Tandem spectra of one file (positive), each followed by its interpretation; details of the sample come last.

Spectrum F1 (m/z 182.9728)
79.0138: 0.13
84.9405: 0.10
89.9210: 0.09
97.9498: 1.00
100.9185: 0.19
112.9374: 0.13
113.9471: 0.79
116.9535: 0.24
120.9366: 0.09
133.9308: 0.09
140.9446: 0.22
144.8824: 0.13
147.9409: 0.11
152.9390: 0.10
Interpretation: Likely inorganic or metal-containing ion. Confidence 0.65. Elutes at 1.6 min.

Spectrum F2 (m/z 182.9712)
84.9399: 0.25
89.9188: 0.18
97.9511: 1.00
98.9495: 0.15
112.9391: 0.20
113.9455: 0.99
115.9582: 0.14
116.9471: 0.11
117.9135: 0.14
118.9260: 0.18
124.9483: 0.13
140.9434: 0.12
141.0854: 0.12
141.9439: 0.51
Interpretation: Likely inorganic or metal-containing ion. Confidence 0.65. Elutes at 1.7 min.

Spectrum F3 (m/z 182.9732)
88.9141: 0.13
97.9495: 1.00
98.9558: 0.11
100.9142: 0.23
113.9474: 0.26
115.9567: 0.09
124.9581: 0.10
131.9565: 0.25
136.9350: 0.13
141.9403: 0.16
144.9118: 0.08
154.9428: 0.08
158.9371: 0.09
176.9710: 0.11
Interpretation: Likely inorganic or metal-containing ion. Confidence 0.65. Elutes at 1.8 min.

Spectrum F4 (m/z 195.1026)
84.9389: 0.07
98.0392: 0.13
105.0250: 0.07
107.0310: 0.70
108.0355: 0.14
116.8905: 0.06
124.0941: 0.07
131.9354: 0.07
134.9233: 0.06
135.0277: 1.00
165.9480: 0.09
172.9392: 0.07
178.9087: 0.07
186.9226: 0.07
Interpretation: Tentative composition C11H15O3+. A better scan would help confirm this. Much of the strong signal is not assigned to this ion. Elutes at 2.2 min.

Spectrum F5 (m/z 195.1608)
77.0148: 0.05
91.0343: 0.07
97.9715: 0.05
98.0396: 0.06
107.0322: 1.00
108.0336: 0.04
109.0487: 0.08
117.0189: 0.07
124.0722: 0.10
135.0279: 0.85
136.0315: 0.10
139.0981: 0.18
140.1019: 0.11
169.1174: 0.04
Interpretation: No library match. Formula: undetermined. Neutral losses: C4H8 to 139.0981. Elutes at 6.0 min.

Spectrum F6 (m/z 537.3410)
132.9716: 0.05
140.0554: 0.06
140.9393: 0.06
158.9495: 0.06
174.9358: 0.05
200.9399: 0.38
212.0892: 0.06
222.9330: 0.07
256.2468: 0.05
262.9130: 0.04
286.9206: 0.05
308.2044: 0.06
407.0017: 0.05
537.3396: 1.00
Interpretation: Tentative composition C28H50NaO8+. A better scan would help confirm this. Elutes at 6.3 min.

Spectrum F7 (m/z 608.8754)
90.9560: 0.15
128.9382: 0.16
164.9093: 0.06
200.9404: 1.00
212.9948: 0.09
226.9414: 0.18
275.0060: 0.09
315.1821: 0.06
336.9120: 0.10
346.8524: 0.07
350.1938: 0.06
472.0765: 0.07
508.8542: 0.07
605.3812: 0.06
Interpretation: Likely inorganic or metal-containing ion. Confidence 0.65. Elutes at 6.4 min.

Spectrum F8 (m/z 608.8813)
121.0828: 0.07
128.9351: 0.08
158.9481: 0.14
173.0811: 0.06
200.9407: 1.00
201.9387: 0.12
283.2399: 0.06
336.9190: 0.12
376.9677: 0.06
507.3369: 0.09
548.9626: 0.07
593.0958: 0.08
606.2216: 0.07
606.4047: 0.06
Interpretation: Likely inorganic or metal-containing ion. Confidence 0.65. Elutes at 6.5 min.

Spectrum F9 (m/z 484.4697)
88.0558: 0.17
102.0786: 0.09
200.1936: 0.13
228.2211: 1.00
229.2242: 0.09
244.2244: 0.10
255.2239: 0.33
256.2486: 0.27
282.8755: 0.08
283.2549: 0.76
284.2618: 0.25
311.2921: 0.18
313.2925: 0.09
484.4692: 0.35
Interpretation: Tentative composition C30H62NO3+. A better scan would help confirm this. Much of the strong signal is not assigned to this ion. Elutes at 6.6 min.

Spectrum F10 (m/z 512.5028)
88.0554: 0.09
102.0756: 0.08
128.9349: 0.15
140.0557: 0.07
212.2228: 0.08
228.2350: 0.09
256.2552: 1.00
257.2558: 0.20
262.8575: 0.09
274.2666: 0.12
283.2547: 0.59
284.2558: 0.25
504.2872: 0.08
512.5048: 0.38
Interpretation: Tentative composition C32H66NO3+. A better scan would help confirm this. Much of the strong signal is not assigned to this ion. Elutes at 6.7 min.

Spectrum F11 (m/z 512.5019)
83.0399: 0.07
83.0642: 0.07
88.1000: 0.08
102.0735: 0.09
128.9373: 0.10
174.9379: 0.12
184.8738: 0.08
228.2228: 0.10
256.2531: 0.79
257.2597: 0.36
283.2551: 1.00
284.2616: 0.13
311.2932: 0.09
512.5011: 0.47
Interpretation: Tentative composition C32H66NO3+. A better scan would help confirm this. Much of the strong signal is not assigned to this ion. Elutes at 6.7 min.

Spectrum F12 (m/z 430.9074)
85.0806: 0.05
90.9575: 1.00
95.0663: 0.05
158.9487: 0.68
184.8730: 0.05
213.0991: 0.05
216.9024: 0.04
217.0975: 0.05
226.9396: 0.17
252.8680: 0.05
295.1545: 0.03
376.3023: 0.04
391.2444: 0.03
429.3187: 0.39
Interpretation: Likely inorganic or metal-containing ion. Confidence 0.80. Elutes at 6.7 min.

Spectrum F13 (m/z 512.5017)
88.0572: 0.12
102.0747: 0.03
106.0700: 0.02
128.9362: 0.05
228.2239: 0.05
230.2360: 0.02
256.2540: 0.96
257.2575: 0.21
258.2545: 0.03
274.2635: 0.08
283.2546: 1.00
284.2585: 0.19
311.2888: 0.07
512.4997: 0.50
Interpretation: Composition C32H66NO3+; not identified further. A better scan would help confirm this. Much of the strong signal is not assigned to this ion. Elutes at 6.7 min.

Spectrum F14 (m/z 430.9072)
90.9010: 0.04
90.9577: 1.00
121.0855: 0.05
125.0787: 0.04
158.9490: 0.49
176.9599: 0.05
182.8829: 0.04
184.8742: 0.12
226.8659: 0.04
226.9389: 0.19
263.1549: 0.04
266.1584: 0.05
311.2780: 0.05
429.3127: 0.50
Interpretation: Likely inorganic or metal-containing ion. Confidence 0.80. Elutes at 6.7 min.

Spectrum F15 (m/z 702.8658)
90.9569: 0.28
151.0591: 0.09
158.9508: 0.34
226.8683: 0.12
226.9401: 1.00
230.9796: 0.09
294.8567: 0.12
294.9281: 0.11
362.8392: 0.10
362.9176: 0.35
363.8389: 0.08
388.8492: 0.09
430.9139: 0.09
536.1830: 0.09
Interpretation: Probably not a sample metabolite as such: salt cluster ion, C10O10F15Na6+. A better scan would help confirm this. Confidence 0.68. Elutes at 6.8 min.

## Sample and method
Mass spectrometer: maXis
This injection: method: polar C18 reverse phase, positive ESI, maXis Q-ToF; run type: blank
Data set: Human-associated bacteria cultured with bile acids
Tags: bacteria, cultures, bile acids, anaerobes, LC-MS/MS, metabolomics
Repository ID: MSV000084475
